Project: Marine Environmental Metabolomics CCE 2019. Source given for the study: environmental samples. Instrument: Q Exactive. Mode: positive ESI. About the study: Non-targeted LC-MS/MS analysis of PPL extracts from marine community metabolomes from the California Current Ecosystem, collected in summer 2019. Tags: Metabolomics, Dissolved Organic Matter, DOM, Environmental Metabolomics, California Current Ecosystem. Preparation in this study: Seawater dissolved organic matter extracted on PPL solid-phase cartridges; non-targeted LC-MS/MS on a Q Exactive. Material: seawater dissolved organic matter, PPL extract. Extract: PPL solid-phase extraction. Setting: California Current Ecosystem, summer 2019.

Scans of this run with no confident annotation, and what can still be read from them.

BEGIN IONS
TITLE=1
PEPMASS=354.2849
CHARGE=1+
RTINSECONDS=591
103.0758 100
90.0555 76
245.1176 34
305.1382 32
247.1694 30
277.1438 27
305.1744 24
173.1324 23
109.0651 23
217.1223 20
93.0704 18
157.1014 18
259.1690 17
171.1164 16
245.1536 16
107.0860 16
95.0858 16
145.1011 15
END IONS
Small ions: 145.1011 C11H13+, 109.0651 C7H9O+, 107.0860 C8H11+, 103.0758 C5H11O2+, 95.0858 C7H11+, 93.0704 C7H9+, 90.0555 C3H8NO2+.

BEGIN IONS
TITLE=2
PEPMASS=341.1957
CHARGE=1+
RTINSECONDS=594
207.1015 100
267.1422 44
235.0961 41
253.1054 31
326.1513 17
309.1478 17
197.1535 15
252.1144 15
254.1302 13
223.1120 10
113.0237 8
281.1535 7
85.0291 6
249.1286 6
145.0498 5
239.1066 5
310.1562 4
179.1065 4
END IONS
Composition C18H29O6+; not identified further. A better scan would help confirm this.

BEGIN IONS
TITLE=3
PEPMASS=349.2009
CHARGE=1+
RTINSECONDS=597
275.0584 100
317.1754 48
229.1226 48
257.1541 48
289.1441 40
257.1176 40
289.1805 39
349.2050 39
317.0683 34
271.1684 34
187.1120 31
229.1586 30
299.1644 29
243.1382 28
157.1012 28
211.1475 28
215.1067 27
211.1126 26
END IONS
Likely formula C20H28O5 ([M+H]+, ion C20H29O5+). (p = 0.70).
Annotated peaks: 349.2050: C20H29O5+ precursor; 317.1754: C19H25O4+; 299.1644: C19H23O3+; 289.1805: C18H25O3+; 289.1441: C17H21O4+; 257.1541: C17H21O2+; 243.1382: C16H19O2+; 229.1586: C16H21O+; 229.1226: C15H17O2+; 215.1067: C14H15O2+; 187.1120: C13H15O+; 157.1012: C12H13+

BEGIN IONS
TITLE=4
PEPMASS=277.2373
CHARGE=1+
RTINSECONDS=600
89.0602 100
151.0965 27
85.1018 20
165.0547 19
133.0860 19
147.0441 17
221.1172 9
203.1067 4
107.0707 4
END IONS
[M+H]+ of C15H32O4; best candidate, uncertain: 2-[2-(2-nonoxyethoxy)ethoxy]ethanol, CCCCCCCCCOCCOCCOCCO. Likely class: Organooxygen compounds. (p = 0.62).
Chance of each structure for C15H32O4 [M+H]+: 62% 2-[2-(2-nonoxyethoxy)ethoxy]ethanol, CCCCCCCCCOCCOCCOCCO; 38% other
Annotated peaks: 151.0965: C6H15O4+; 85.1018: C6H13+

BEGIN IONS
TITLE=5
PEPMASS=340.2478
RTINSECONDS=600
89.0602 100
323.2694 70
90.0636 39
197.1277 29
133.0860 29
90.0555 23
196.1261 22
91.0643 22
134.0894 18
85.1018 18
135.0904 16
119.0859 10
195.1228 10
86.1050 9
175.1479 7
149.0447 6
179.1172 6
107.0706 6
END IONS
Composition C19H34NO4+; not identified further.

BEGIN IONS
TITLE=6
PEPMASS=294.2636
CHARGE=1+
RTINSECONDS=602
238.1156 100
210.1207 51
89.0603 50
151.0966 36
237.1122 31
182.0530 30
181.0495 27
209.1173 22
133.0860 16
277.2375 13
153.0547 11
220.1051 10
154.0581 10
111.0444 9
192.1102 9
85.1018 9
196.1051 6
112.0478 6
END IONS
Likely formula C15H32O4 ([M+NH4]+, ion C15H36NO4+). Some main peaks are unassigned, so the spectrum may be mixed.

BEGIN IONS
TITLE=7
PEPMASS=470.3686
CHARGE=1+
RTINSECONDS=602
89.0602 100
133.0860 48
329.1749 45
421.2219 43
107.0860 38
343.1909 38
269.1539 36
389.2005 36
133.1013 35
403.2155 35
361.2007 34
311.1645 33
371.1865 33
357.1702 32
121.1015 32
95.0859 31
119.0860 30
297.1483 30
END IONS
Likely formula C23H48O8 ([M+NH4]+, ion C23H52NO8+). A better scan would help confirm this. (p = 0.92).
Chance of each structure for C23H48O8 [M+NH4]+: 20% CCCCCCCCCOCCOCCOCCOCCOCCOCCOCCO; 80% other
Annotated peaks: 133.1013: C10H13+; 133.0860: C6H13O3+; 121.1015: C9H13+; 119.0860: C9H11+; 107.0860: C8H11+; 95.0859: C7H11+; 89.0602: C4H9O2+

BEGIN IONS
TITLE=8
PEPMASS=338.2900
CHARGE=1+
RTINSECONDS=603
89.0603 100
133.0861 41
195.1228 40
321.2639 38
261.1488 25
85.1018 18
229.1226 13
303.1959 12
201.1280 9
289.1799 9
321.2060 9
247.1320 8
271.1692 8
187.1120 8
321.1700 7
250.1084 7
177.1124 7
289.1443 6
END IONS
Tentatively 2-[2-[2-(2-nonoxyethoxy)ethoxy]ethoxy]ethanol, CCCCCCCCCOCCOCCOCCOCCO or a related isomer (C17H36O5, [M+NH4]+). Likely class: Organooxygen compounds. (p = 0.51).
Chance of each structure for C17H36O5 [M+NH4]+: 34% 2-[2-[2-(2-nonoxyethoxy)ethoxy]ethoxy]ethanol, CCCCCCCCCOCCOCCOCCOCCO; 66% other
Annotated peaks: 321.2639: C17H37O5+; 195.1228: C8H19O5+; 85.1018: C6H13+

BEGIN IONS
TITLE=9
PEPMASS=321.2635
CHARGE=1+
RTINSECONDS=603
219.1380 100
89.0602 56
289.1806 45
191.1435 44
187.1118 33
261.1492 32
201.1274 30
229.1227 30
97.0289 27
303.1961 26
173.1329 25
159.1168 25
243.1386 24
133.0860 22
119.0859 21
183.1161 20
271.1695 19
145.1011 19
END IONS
Composition C17H37O5+; not identified further. A better scan would help confirm this. Some main peaks are unassigned, so the spectrum may be mixed.

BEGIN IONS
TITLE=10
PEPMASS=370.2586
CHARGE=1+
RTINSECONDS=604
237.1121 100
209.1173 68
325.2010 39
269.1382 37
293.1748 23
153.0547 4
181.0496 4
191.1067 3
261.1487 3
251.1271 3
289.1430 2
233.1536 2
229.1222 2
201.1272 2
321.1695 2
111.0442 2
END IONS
Best ion formula, uncertain: C20H36NO5+. (p = 0.58).
Annotated peaks: 325.2010: C18H29O5+; 293.1748: C17H25O4+; 269.1382: C14H21O5+; 209.1173: C12H17O3+

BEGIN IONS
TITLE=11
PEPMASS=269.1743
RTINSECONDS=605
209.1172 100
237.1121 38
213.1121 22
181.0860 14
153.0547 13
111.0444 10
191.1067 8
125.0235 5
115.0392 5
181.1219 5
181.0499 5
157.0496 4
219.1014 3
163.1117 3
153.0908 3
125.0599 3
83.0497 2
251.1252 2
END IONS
Likely formula C15H24O4 ([M+H]+, ion C15H25O4+). (p = 0.76).
Annotated peaks: 213.1121: C11H17O4+; 209.1172: C12H17O3+; 191.1067: C12H15O2+; 181.1219: C11H17O2+; 181.0860: C10H13O3+; 157.0496: C7H9O4+; 153.0547: C8H9O3+; 125.0235: C6H5O3+; 115.0392: C5H7O3+; 111.0444: C6H7O2+

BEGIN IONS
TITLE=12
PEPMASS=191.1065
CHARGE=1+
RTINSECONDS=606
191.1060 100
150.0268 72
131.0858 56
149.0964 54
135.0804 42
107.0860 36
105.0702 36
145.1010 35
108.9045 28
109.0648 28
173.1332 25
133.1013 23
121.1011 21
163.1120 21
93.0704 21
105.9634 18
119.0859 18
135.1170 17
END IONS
Composition C12H15O2+; not identified further. (p = 1.00).
Annotated peaks: 191.1060: C12H15O2+ precursor; 163.1120: C11H15O+; 149.0964: C10H13O+; 145.1010: C11H13+; 135.1170: C10H15+; 135.0804: C9H11O+; 133.1013: C10H13+; 131.0858: C10H11+; 121.1011: C9H13+; 119.0859: C9H11+; 109.0648: C7H9O+; 107.0860: C8H11+; 105.0702: C8H9+; 93.0704: C7H9+

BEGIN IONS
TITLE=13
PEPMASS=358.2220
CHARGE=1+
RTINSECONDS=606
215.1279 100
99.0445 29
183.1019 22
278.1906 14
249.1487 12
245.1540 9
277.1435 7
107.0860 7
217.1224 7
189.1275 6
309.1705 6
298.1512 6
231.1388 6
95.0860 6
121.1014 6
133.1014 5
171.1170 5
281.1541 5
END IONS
Likely formula C18H28O6 ([M+NH4]+, ion C18H32NO6+). A better scan would help confirm this. (p = 0.81).
Annotated peaks: 309.1705: C17H25O5+; 277.1435: C16H21O4+; 249.1487: C15H21O3+; 245.1540: C16H21O2+; 231.1388: C15H19O2+; 215.1279: C11H19O4+; 189.1275: C13H17O+; 183.1019: C10H15O3+; 171.1170: C13H15+; 133.1014: C10H13+; 121.1014: C9H13+; 107.0860: C8H11+; 99.0445: C5H7O2+; 95.0860: C7H11+

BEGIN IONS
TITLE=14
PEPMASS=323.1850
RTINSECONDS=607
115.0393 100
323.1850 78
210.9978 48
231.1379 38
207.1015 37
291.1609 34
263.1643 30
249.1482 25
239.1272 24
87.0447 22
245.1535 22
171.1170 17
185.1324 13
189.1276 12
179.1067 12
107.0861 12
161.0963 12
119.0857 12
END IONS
Likely formula C18H26O5 ([M+H]+, ion C18H27O5+). (p = 0.71).
Annotated peaks: 323.1850: C18H27O5+ precursor; 291.1609: C17H23O4+; 263.1643: C16H23O3+; 245.1535: C16H21O2+; 231.1379: C15H19O2+; 207.1015: C12H15O3+; 189.1276: C13H17O+; 185.1324: C14H17+; 179.1067: C11H15O2+; 171.1170: C13H15+; 161.0963: C11H13O+; 119.0857: C9H11+; 115.0393: C5H7O3+; 107.0861: C8H11+; 87.0447: C4H7O2+

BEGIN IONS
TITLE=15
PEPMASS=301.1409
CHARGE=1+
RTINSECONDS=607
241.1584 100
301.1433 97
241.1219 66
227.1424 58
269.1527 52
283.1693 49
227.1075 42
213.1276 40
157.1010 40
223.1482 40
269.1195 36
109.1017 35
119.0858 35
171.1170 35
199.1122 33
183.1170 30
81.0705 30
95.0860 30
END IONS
Likely formula C16H22O4 ([M+Na]+, ion C16H22NaO4+). (p = 0.87).
Annotated peaks: 301.1433: C16H22NaO4+ precursor; 227.1075: C15H15O2+; 213.1276: C15H17O+; 199.1122: C14H15O+; 183.1170: C14H15+; 171.1170: C13H15+; 157.1010: C12H13+; 119.0858: C9H11+; 109.1017: C8H13+; 95.0860: C7H11+; 81.0705: C6H9+

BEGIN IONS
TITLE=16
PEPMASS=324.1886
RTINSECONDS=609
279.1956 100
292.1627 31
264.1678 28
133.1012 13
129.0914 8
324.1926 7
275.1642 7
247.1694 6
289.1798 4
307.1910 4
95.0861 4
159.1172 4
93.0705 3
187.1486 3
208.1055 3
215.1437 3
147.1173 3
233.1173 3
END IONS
Best ion formula, uncertain: C18H27O5+. The selected precursor is its M+1 isotope peak. (p = 0.79)

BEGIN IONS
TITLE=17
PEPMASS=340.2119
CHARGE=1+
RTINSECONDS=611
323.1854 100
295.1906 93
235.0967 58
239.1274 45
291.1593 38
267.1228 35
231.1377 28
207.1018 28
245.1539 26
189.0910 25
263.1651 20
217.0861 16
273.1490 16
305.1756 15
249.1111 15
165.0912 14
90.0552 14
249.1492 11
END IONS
Likely formula C18H26O5 ([M+NH4]+, ion C18H30NO5+). (p = 0.85).
Annotated peaks: 323.1854: C18H27O5+; 305.1756: C18H25O4+; 295.1906: C17H27O4+; 291.1593: C17H23O4+; 273.1490: C17H21O3+; 267.1228: C14H19O5+; 263.1651: C16H23O3+; 249.1492: C15H21O3+; 245.1539: C16H21O2+; 231.1377: C15H19O2+; 207.1018: C12H15O3+; 165.0912: C10H13O2+

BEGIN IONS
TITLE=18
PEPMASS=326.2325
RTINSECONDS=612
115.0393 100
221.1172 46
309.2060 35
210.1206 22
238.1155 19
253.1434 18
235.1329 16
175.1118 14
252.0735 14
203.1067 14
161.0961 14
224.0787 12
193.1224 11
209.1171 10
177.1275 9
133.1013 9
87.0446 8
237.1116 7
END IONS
Best ion formula, uncertain: C18H32NO4+. (p = 0.82).
Annotated peaks: 309.2060: C18H29O4+; 253.1434: C14H21O4+; 209.1171: C12H17O3+; 193.1224: C12H17O2+; 177.1275: C12H17O+; 175.1118: C12H15O+; 161.0961: C11H13O+; 133.1013: C10H13+; 115.0393: C5H7O3+; 87.0446: C4H7O2+

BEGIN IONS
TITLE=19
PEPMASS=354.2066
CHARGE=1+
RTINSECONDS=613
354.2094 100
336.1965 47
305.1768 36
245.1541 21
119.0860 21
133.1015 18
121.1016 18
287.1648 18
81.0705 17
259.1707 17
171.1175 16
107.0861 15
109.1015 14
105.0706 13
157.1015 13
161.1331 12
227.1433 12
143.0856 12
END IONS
Best ion formula, uncertain: C22H28NO3+. (p = 0.89).
Annotated peaks: 354.2094: C22H28NO3+ precursor; 336.1965: C22H26NO2+; 287.1648: C18H23O3+; 259.1707: C17H23O2+; 245.1541: C16H21O2+; 227.1433: C16H19O+; 171.1175: C13H15+; 161.1331: C12H17+; 157.1015: C12H13+; 143.0856: C11H11+; 133.1015: C10H13+; 121.1016: C9H13+; 119.0860: C9H11+; 109.1015: C8H13+; 107.0861: C8H11+; 105.0706: C8H9+; 81.0705: C6H9+

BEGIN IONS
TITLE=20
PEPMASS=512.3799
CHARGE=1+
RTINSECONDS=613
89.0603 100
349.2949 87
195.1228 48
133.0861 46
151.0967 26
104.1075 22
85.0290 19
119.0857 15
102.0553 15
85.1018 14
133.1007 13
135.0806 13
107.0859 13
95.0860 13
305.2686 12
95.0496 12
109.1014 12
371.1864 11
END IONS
Best ion formula, uncertain: C25H54NO9+. (p = 0.79).
Annotated peaks: 349.2949: C19H41O5+; 305.2686: C17H37O4+; 195.1228: C8H19O5+; 151.0967: C6H15O4+; 135.0806: C9H11O+; 133.1007: C10H13+; 133.0861: C6H13O3+; 119.0857: C9H11+; 109.1014: C8H13+; 107.0859: C8H11+; 95.0860: C7H11+; 95.0496: C6H7O+; 89.0603: C4H9O2+; 85.1018: C6H13+; 85.0290: C4H5O2+

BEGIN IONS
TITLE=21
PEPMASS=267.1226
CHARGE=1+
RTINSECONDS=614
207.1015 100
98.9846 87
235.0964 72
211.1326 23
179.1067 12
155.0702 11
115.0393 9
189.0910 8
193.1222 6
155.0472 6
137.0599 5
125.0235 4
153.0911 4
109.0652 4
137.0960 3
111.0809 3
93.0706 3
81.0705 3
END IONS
Likely formula C14H18O5 ([M+H]+, ion C14H19O5+). (p = 0.88).
Annotated peaks: 235.0964: C13H15O4+; 211.1326: C12H19O3+; 207.1015: C12H15O3+; 193.1222: C12H17O2+; 189.0910: C12H13O2+; 179.1067: C11H15O2+; 155.0702: C8H11O3+; 153.0911: C9H13O2+; 137.0599: C8H9O2+; 125.0235: C6H5O3+; 115.0393: C5H7O3+; 109.0652: C7H9O+

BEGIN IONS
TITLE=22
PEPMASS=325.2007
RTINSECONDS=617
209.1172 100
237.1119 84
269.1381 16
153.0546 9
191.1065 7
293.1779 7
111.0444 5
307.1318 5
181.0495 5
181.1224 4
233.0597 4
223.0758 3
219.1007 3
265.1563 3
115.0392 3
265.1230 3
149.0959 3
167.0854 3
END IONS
Likely formula C18H28O5 ([M+H]+, ion C18H29O5+). (p = 0.82).
Annotated peaks: 237.1119: C13H17O4+; 209.1172: C12H17O3+; 191.1065: C12H15O2+; 181.0495: C9H9O4+; 153.0546: C8H9O3+; 111.0444: C6H7O2+

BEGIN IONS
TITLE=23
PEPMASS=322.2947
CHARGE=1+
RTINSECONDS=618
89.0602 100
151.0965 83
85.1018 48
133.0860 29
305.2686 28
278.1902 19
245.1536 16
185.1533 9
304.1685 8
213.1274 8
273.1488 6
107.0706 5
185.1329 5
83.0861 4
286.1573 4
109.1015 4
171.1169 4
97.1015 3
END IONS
Tentatively 2-[2-(2-undecoxyethoxy)ethoxy]ethanol, CCCCCCCCCCCOCCOCCOCCO or a related isomer (C17H36O4, [M+NH4]+). Likely class: Organooxygen compounds. (p = 0.66).
Chance of each structure for C17H36O4 [M+NH4]+: 66% 2-[2-(2-undecoxyethoxy)ethoxy]ethanol, CCCCCCCCCCCOCCOCCOCCO; 7% 2-[2-[2-(9-methyldecoxy)ethoxy]ethoxy]ethanol, CC(C)CCCCCCCCOCCOCCOCCO; 27% other
Annotated peaks: 305.2686: C17H37O4+; 151.0965: C6H15O4+; 107.0706: C4H11O3+; 85.1018: C6H13+; 83.0861: C6H11+

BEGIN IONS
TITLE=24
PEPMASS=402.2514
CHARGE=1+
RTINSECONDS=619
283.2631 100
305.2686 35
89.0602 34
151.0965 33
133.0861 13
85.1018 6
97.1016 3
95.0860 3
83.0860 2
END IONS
Best ion formula, uncertain: C17H40NO7S+. (p = 0.79).
Annotated peaks: 305.2686: C17H37O4+; 151.0965: C6H15O4+; 133.0861: C6H13O3+; 89.0602: C4H9O2+; 85.1018: C6H13+

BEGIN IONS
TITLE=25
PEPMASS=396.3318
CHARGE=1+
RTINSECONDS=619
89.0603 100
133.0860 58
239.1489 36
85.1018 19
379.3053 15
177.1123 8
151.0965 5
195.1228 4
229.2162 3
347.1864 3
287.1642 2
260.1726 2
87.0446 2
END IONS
Tentatively 2-[2-[2-[2-(2-decoxyethoxy)ethoxy]ethoxy]ethoxy]ethanol, CCCCCCCCCCOCCOCCOCCOCCOCCO or a related isomer (C20H42O6, [M+NH4]+). Likely class: Organooxygen compounds. (p = 0.51).
Chance of each structure for C20H42O6 [M+NH4]+: 51% 2-[2-[2-[2-(2-decoxyethoxy)ethoxy]ethoxy]ethoxy]ethanol, CCCCCCCCCCOCCOCCOCCOCCOCCO; 6% CCCCC(C)CCCCOCCOCCOCCOCCOCCO; 5% CCCCCCC(C)CCOCCOCCOCCOCCOCCO; 4% CC(C)CCCCCCCOCCOCCOCCOCCOCCO; 4% CCCCCC(C)CCCOCCOCCOCCOCCOCCO; 30% other
Annotated peaks: 379.3053: C20H43O6+; 239.1489: C10H23O6+; 195.1228: C8H19O5+; 177.1123: C8H17O4+; 151.0965: C6H15O4+; 133.0860: C6H13O3+; 89.0603: C4H9O2+; 85.1018: C6H13+
